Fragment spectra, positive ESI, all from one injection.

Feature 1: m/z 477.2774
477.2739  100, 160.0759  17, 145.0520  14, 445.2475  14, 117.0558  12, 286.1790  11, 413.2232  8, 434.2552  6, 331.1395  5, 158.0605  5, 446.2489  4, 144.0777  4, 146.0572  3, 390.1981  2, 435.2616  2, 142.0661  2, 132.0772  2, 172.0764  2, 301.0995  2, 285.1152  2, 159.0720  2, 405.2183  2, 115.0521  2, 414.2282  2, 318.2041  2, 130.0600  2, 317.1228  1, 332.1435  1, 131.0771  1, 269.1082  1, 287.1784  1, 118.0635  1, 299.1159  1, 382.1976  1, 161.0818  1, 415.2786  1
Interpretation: Mass differences fit CH4O to 445.2475, C2H2O to 435.2616. Formula: undetermined. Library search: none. Retention 1250 s.

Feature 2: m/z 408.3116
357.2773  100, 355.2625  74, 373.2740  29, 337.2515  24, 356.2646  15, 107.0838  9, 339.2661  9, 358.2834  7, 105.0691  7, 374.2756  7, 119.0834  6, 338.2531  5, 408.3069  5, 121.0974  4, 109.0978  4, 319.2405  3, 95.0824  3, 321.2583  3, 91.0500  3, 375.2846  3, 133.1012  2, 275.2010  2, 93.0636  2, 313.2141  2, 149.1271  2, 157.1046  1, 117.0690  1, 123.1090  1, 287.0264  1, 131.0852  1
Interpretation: Fragments: 373.2740 C24H37O3+, 355.2625 C24H35O2+, 337.2515 C24H33O+. The ion is C24H42NO4+. Likely class: Steroids and steroid derivatives. Retention 1233 s.
Structure candidates for C24H38O4 [M+NH4]+, most likely first: 7alpha-hydroxy-3-oxo-5beta-cholan-24-oate, CC(CCC(=O)O)C1CCC2C3C(O)CC4CC(=O)CCC4(C)C3CCC12C, p=11%; Apocholic acid, CC(CCC(=O)O)C1CCC2=C3CCC4CC(O)CCC4(C)C3CC(O)C21C, p=5%; CC(CCC(=O)O)C1CCC2C3CC(=O)C4CC(O)CCC4(C)C3CCC12C, p=4%; not listed, p=80%

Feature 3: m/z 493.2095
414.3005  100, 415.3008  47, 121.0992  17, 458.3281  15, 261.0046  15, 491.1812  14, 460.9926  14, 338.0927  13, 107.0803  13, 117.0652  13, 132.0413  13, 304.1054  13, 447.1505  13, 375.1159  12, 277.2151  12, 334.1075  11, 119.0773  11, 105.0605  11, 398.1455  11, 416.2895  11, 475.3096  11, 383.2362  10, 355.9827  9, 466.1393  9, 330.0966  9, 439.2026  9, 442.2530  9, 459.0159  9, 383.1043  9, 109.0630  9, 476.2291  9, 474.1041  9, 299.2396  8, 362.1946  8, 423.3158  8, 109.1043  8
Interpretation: By mass alone: 117.0652 C4H9N2O2+, 107.0803 C3H11N2O2+. Formula: undetermined. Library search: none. Retention 1260 s.

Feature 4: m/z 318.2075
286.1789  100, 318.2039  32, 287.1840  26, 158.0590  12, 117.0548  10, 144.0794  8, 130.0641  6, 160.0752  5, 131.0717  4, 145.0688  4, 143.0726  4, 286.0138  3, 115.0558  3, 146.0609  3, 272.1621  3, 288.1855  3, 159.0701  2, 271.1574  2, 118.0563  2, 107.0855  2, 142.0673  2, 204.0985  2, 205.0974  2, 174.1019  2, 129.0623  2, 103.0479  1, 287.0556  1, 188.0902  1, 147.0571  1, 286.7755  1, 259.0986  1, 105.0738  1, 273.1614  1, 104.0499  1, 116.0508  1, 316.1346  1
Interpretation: Mass differences fit CH4O to 286.1789. Fragment formulas: 286.1789 C18H24NO2+, 158.0590 C10H8NO+. Ion formula probably C19H28NO3+. Retention 1254 s.

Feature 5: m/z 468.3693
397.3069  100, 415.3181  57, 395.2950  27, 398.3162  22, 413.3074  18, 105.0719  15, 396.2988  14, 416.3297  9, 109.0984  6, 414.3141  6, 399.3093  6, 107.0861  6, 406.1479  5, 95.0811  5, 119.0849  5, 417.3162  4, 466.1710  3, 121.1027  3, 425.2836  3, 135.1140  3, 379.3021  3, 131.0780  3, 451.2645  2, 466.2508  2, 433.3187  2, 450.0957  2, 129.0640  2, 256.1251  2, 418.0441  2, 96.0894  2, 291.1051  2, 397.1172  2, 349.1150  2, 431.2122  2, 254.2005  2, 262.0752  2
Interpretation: Assigned ions: 415.3181 C27H43O3+, 397.3069 C27H41O2+, 107.0861 C8H11+. [M+NH4]+ of C27H46O5; a weak lead is trihydroxycholestanoic acid, CC(CCCC(C)C1CCC2C3C(O)CC4CC(O)CCC4(C)C3CC(O)C12C)C(=O)O or something close to it. Likely class: Steroids and steroid derivatives. Retention 1255 s.

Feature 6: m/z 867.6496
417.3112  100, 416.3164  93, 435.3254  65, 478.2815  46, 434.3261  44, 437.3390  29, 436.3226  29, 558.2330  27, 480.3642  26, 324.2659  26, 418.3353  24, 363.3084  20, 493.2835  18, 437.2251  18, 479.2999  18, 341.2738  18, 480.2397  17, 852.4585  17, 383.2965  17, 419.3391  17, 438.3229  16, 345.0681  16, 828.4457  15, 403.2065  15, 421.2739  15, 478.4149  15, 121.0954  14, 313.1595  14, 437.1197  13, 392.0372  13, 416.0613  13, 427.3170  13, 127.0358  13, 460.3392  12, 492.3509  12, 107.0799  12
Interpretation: Ion formula probably C52H87N2O8+. Another ion of the same compound would help confirm this. Retention 1243 s.

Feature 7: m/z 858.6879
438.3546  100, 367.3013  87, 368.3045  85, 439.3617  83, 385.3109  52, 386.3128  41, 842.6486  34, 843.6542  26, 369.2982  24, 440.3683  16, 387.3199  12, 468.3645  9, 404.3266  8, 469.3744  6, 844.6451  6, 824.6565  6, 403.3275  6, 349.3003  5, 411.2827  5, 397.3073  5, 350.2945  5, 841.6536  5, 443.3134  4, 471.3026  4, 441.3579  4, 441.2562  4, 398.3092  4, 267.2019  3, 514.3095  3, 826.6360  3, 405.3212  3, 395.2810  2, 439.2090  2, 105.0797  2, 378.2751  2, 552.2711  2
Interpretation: Ion C52H92NO8+, likely [2M+NH4]+ of C26H44O4; structure open. Likely class: Steroids and steroid derivatives. Another ion of the same compound would help confirm this. Retention 1251 s.

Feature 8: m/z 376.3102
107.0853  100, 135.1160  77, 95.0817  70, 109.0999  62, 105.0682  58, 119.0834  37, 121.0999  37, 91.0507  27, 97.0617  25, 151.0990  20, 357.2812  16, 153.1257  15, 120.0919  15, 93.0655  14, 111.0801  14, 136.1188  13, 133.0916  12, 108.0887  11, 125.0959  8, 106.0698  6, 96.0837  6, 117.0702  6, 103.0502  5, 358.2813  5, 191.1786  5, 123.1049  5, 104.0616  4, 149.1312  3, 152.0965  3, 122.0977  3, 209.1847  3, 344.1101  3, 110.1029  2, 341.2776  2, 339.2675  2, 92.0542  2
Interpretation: By mass alone: 135.1160 C10H15+, 125.0959 C8H13O+, 121.0999 C9H13+, 117.0702 C9H9+, 107.0853 C8H11+. Formula: undetermined. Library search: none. Retention 1217 s.

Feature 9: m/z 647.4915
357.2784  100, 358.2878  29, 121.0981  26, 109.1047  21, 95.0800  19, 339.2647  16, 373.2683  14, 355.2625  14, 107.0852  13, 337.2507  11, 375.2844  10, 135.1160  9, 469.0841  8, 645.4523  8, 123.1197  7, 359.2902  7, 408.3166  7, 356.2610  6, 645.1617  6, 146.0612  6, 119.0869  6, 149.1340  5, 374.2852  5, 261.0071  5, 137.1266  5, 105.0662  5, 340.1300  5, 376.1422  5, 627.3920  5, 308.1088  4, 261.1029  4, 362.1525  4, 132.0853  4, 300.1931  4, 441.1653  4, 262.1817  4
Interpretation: By mass alone: 135.1160 C10H15+, 107.0852 C8H11+. Formula: undetermined. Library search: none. Retention 1234 s.

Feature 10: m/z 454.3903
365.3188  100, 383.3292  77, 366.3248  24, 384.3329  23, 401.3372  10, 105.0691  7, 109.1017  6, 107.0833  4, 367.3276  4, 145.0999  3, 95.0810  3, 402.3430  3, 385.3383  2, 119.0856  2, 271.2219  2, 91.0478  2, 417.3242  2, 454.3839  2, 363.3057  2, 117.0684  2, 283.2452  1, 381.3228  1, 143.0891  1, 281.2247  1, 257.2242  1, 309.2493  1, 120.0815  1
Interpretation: Assigned ions: 401.3372 C27H45O2+, 383.3292 C27H43O+, 365.3188 C27H41+, 105.0691 C8H9+. [M+NH4]+ of C27H48O4; a weak lead is 5beta-cholestane-3alpha,7alpha,12alpha,26-tetrol, CC(CO)CCCC(C)C1CCC2C3C(O)CC4CC(O)CCC4(C)C3CC(O)C12C or something close to it. Retention 1269 s.
Structure candidates for C27H48O4 [M+NH4]+, most likely first: Cholestane-3,7,12,25-tetrol, CC(CCCC(C)(C)O)C1CCC2C3C(O)CC4CC(O)CCC4(C)C3CC(O)C12C, p=8%; 5beta-Cholestane-3alpha,7alpha,12alpha,23-tetrol, CC(C)CC(O)CC(C)C1CCC2C3C(O)CC4CC(O)CCC4(C)C3CC(O)C12C, p=5%; 5beta-cholestane-3alpha,7alpha,12alpha,24-tetrol, CC(C)C(O)CCC(C)C1CCC2C3C(O)CC4CC(O)CCC4(C)C3CC(O)C12C, p=4%; 5beta-cholestane-3alpha,7alpha,12alpha,26-tetrol, CC(CO)CCCC(C)C1CCC2C3C(O)CC4CC(O)CCC4(C)C3CC(O)C12C, p=3%; not listed, p=80%

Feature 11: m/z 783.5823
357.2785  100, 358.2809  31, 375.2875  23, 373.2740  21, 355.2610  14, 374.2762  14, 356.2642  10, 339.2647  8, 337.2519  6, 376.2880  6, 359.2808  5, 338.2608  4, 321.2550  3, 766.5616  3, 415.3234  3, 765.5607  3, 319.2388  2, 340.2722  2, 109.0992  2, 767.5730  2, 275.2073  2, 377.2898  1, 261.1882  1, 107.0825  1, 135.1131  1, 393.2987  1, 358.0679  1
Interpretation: Peaks explained: 375.2875 C24H39O3+, 373.2740 C24H37O3+, 357.2785 C24H37O2+, 355.2610 C24H35O2+. [M+H]+ of C48H78O8; a weak lead is CC(CCC(=O)O)C1CCC2C3C(O)CC4CC(OC(=O)CCC(C)C5CCC6C7C(O)CC8CC(O)CCC8(C)C7CC(O)C56C)CCC4(C)C3CCC12C or something close to it. Retention 1236 s.
Structure candidates for C48H78O8 [M+H]+, most likely first: CC(CCC(=O)O)C1CCC2C3C(O)CC4CC(OC(=O)CCC(C)C5CCC6C7C(O)CC8CC(O)CCC8(C)C7CC(O)C56C)CCC4(C)C3CCC12C, p=35%; CC(CCC(=O)OC1CCC2(C)C(C1)CC(O)C1C2CC(O)C2(C)C(C(C)CCC(=O)O)CCC12)C1CCC2C3CCC4CC(O)CCC4(C)C3CC(O)C12C, p=10%; CC(CCC(=O)OC1CCC2(C)C(C1)CC(O)C1C2CC(O)C2(C)C(C(C)CCC(=O)O)CCC12)C1CCC2C3C(O)CC4CC(O)CCC4(C)C3CCC12C, p=7%; not listed, p=48%

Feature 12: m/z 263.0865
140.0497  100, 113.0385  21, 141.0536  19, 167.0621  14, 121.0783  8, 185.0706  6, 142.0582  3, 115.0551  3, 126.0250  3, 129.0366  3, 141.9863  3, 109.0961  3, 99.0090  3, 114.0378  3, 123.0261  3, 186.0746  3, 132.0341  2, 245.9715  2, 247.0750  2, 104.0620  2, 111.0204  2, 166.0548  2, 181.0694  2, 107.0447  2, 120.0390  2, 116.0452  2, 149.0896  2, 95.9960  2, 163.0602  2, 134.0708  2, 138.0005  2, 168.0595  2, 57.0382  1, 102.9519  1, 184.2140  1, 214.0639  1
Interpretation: By mass alone: 113.0385 C9H5+. Candidate ion formulas, none certain: C13H15N2O2S+ 0.19. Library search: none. Retention 1230 s.

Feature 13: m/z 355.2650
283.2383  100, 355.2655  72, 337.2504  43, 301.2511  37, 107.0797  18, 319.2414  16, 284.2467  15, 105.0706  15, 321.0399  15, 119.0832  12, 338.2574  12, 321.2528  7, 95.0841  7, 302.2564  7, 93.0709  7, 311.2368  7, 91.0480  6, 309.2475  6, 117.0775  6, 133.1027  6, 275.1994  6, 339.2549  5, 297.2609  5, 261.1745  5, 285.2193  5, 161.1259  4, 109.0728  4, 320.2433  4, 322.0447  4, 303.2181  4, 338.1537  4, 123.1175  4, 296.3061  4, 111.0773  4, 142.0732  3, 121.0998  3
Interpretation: Mass differences fit H2O to 337.2504, 2 H2O to 319.2414. Formula: undetermined. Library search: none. Retention 1237 s.

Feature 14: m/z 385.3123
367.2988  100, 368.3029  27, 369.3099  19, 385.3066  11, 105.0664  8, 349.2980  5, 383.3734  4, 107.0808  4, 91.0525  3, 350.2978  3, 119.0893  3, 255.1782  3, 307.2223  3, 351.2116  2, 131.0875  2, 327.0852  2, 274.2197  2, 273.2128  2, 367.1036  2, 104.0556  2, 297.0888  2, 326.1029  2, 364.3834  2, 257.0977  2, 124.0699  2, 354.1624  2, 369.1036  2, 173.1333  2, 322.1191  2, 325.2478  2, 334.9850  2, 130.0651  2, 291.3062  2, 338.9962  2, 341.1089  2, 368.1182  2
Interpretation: Mass differences fit H2O to 367.2988. Candidate ion formulas, none certain: C26H41O2+ 0.64. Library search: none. Retention 1252 s.

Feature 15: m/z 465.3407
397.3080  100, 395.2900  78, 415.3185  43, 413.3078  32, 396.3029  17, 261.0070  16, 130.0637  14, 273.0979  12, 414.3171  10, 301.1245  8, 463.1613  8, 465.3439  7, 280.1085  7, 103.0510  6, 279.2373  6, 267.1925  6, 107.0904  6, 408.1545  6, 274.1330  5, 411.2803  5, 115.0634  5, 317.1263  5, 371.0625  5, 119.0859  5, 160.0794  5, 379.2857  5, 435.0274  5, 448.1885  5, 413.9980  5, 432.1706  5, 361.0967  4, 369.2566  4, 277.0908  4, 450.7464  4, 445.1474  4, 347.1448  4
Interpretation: Candidate ion formulas, none certain: C31H45O3+ 0.09. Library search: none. Retention 1255 s.

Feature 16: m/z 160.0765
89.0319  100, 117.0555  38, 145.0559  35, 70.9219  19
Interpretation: Ion formula probably C10H10NO+. Some main peaks are unassigned, so the spectrum may be mixed. Retention 1243 s.

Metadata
Organism: Paracoccus homiensis
Mass spectrometer: micrOTOF-Q II
Method: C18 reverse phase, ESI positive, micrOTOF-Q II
Material: bacterial culture extract
Extract: ethyl acetate
Insecticidal activity class: C
Medium: A1 liquid medium
Dataset: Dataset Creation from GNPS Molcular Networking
